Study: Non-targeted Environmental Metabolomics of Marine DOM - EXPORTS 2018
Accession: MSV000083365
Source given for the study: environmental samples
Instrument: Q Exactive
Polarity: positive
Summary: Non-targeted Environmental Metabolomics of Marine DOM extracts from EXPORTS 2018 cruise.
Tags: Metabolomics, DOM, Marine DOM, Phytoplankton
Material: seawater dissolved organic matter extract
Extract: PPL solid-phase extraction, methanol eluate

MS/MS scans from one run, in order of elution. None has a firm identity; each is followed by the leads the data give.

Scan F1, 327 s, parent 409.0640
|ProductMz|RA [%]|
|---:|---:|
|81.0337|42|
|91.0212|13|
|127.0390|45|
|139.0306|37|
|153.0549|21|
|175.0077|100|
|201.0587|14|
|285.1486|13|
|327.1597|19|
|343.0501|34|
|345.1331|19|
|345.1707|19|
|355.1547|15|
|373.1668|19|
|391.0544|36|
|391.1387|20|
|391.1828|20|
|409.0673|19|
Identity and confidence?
Mass differences fit H2O to 391.0544. Fragments with one fitting formula: 153.0549 C8H9O3+, 127.0390 C6H7O3+, 81.0337 C5H5O+.

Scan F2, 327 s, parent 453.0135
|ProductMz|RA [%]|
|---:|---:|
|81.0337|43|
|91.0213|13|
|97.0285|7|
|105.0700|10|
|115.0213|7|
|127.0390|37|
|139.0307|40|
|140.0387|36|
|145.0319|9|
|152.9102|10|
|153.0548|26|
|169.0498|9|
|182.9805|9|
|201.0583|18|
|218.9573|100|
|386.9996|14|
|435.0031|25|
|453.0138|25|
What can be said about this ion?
Mass differences fit H2O to 435.0031. Fragments with one fitting formula: 153.0548 C8H9O3+, 127.0390 C6H7O3+, 81.0337 C5H5O+.

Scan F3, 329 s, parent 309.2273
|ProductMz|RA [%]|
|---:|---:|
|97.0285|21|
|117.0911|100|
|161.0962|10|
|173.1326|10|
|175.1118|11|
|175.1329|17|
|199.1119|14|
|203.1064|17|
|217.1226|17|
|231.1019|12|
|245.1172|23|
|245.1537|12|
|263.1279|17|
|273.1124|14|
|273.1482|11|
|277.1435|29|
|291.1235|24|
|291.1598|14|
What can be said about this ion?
C15H33O6+; most likely C15H32O6 as [M+H]+. No structure assigned. Much of the strong signal is not assigned to this ion.

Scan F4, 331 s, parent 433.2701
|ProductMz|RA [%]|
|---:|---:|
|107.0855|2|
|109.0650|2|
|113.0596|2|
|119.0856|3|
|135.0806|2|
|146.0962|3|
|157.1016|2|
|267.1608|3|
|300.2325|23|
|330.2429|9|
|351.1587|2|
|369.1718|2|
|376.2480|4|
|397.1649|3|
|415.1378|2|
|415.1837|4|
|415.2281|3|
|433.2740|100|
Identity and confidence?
Fragments with one fitting formula: 157.1016 C12H13+, 146.0962 C10H12N+, 119.0856 C9H11+. Candidate ion formulas, none certain: C24H37N2O5+ 0.39.

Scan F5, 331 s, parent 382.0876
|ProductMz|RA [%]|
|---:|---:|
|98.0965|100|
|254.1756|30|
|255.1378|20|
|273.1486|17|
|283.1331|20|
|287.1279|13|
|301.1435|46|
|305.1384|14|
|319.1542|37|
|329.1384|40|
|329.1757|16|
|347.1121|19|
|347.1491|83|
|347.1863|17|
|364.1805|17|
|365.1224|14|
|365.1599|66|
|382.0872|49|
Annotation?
Fragments with one fitting formula: 98.0965 C6H12N+.

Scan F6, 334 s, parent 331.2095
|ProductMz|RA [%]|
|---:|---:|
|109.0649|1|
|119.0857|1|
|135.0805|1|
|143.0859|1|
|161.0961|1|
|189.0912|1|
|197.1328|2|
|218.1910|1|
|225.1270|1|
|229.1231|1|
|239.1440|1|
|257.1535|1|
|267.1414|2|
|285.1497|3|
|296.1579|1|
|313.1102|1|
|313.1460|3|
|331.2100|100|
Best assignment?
Best ion formula, uncertain: C15H32NaO6+. This ion alone may not settle the call.

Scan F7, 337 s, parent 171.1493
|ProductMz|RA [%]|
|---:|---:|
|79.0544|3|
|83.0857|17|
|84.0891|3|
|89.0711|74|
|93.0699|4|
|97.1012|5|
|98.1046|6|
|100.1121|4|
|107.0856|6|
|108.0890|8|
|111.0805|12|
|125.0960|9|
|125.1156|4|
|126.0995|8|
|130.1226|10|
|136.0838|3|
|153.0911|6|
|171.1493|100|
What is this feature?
C9H19N2O+; most likely C9H18N2O as [M+H]+. No structure assigned.

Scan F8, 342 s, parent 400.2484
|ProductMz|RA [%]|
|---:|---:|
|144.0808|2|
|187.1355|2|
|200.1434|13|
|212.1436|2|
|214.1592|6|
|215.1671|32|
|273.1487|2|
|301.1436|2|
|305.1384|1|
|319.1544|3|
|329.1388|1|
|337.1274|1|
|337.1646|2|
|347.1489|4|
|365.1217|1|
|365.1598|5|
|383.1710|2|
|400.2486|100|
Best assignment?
Best ion formula, uncertain: C24H34NO4+.

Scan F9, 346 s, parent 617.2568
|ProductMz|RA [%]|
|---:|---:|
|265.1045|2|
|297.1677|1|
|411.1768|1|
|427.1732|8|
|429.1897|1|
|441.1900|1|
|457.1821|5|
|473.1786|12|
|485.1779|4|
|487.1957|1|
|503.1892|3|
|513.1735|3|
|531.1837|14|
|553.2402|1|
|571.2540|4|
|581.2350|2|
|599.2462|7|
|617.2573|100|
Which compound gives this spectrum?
Mass differences fit H2O to 599.2462, 2 H2O to 581.2350, CH2O2 + H2O to 553.2402. C30H42NaO12+; most likely C30H42O12 as [M+Na]+. No structure assigned.

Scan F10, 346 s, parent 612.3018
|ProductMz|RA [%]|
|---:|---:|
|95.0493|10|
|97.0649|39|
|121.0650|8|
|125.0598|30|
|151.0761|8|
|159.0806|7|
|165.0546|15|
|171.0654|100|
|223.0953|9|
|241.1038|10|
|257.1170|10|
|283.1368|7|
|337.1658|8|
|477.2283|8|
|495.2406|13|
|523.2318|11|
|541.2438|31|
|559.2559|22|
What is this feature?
Peaks explained: 171.0654 C8H11O4+, 97.0649 C6H9O+. C30H46NO12+; most likely C30H42O12 as [M+NH4]+. No structure assigned.

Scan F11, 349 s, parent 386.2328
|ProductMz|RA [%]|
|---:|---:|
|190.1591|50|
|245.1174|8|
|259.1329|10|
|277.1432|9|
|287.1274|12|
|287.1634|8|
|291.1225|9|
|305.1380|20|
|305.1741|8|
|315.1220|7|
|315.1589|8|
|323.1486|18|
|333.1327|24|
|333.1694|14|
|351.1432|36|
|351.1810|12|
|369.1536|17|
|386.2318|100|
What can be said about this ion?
Not annotated.

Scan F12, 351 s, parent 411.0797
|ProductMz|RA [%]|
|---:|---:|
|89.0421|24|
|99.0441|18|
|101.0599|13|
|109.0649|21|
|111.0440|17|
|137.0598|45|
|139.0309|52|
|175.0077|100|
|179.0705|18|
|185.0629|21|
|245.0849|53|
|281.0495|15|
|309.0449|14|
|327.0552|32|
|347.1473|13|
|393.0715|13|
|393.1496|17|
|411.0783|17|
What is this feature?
Fragments with one fitting formula: 111.0440 C6H7O2+, 109.0649 C7H9O+, 99.0441 C5H7O2+.

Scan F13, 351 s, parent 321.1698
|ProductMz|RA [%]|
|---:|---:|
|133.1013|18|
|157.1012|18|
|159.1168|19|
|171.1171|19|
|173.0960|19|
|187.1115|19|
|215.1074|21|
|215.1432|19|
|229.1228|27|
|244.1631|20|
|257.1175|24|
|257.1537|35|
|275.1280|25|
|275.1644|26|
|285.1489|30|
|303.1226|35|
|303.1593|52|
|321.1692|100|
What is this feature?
Mass differences fit H2O to 303.1593, 2 H2O to 285.1489, CH2O2 to 275.1644, CH2O2 + H2O to 257.1537. C18H25O5+; most likely C18H24O5 as [M+H]+. No structure assigned.

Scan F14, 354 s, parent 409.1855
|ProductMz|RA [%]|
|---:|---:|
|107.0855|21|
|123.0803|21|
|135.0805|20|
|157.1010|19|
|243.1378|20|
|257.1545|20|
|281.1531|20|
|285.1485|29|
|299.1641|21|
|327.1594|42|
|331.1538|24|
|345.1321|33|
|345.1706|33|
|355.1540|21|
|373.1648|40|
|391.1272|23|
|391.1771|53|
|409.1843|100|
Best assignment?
Mass differences fit 2 H2O to 373.1648, 3 H2O to 355.1540, CH2O2 + H2O to 345.1706. Assigned ions: 373.1648 C21H25O6+, 345.1706 C20H25O5+, 327.1594 C20H23O4+, 285.1485 C18H21O3+. C21H29O8+; most likely C21H28O8 as [M+H]+. No structure assigned.

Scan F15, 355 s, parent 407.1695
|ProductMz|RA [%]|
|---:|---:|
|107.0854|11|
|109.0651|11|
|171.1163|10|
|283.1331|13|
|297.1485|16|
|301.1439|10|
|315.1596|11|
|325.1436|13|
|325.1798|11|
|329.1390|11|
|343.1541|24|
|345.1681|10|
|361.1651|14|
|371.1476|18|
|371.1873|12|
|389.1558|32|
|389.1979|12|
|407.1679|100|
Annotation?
Mass differences fit 2 H2O to 371.1476, CH2O2 to 361.1651, CH2O2 + H2O to 343.1541. Fragments with one fitting formula: 171.1163 C13H15+, 109.0651 C7H9O+, 107.0854 C8H11+.

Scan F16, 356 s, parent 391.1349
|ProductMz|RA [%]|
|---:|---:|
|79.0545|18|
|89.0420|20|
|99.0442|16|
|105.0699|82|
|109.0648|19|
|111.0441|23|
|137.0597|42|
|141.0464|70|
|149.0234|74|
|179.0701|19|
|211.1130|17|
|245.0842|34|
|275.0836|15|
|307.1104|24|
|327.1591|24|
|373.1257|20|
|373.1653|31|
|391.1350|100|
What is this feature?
Fragments with one fitting formula: 111.0441 C6H7O2+, 109.0648 C7H9O+, 105.0699 C8H9+.

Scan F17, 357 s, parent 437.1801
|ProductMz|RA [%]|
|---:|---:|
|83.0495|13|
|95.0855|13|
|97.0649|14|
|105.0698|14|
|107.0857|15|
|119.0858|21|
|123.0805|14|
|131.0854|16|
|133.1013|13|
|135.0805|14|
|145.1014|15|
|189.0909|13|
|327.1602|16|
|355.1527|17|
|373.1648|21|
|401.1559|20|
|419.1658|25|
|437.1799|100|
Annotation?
Mass differences fit CH2O2 + H2O to 373.1648. Fragments: 373.1648 C21H25O6+, 327.1602 C20H23O4+, 145.1014 C11H13+, 131.0854 C10H11+, 119.0858 C9H11+, 107.0857 C8H11+. Best ion formula, uncertain: C22H29O9+.

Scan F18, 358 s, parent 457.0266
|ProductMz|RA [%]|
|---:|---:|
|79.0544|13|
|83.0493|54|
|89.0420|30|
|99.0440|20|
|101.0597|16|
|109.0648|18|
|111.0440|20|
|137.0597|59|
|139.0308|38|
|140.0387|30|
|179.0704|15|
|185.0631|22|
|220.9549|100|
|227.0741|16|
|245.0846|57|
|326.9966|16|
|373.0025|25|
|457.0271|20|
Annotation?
Fragments with one fitting formula: 111.0440 C6H7O2+, 99.0440 C5H7O2+, 83.0493 C5H7O+.

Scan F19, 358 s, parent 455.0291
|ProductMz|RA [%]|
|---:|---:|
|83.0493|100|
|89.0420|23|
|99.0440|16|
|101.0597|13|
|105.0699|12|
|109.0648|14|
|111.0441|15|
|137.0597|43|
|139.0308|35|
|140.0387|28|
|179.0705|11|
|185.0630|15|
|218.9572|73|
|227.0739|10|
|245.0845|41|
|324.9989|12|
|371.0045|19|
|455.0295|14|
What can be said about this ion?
Fragments with one fitting formula: 111.0441 C6H7O2+, 99.0440 C5H7O2+, 83.0493 C5H7O+.

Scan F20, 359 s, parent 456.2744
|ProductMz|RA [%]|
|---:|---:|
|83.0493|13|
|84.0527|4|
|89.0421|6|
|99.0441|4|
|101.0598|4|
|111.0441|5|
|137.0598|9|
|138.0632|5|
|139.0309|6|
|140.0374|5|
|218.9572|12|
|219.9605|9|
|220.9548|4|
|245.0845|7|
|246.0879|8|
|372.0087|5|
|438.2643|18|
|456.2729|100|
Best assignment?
Mass differences fit H2O to 438.2643. Main product ions: 438.2643 C27H36NO4+, 83.0493 C5H7O+. Best ion formula, uncertain: C27H38NO5+.

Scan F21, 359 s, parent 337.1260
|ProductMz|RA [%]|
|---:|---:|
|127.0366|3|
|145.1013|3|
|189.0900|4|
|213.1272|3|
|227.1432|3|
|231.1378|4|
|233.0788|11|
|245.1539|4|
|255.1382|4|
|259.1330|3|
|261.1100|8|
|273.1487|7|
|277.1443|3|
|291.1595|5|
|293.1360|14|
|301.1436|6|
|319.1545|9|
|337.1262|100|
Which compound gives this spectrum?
Reads as calcium adduct ion (CaC15H25N2O2S+).

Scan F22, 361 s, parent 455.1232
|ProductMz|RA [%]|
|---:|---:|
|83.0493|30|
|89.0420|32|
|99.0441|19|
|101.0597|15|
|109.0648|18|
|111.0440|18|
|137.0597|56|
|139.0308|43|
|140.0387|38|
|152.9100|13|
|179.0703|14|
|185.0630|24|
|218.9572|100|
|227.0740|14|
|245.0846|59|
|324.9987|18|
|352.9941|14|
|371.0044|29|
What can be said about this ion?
Fragments with one fitting formula: 109.0648 C7H9O+, 99.0441 C5H7O2+, 83.0493 C5H7O+.

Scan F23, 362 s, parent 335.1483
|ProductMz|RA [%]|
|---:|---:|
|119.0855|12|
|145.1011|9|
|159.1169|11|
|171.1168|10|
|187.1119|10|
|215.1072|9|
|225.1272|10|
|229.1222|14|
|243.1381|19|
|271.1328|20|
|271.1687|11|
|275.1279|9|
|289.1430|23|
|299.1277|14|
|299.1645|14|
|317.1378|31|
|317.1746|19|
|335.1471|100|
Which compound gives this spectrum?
Mass differences fit H2O to 317.1378, 2 H2O to 299.1277, CH2O2 to 289.1430, CH2O2 + H2O to 271.1328. Fragments with one fitting formula: 171.1168 C13H15+, 159.1169 C12H15+, 119.0855 C9H11+. Candidate ion formulas, none certain: C18H23O6+ 0.88. The first would be C18H22O6 as [M+H]+.

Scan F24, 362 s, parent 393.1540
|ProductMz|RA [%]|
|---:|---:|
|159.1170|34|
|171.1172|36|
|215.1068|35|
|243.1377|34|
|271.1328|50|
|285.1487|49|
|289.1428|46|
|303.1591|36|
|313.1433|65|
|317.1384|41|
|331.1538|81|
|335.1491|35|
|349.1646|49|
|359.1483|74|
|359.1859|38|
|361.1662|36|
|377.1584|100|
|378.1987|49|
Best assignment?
Mass differences fit CO2 to 349.1646. C20H25O8+; most likely C20H24O8 as [M+H]+. No structure assigned.

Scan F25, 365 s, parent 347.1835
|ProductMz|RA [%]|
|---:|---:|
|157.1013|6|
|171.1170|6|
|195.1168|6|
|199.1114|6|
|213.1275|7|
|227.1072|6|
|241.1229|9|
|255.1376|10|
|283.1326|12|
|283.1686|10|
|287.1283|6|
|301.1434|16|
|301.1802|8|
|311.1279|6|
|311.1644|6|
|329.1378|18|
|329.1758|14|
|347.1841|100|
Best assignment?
Mass differences fit CH2O2 + H2O to 283.1686. Assigned ions: 329.1758 C20H25O4+, 301.1434 C18H21O4+, 283.1326 C18H19O3+. The ion is C20H27O5+.
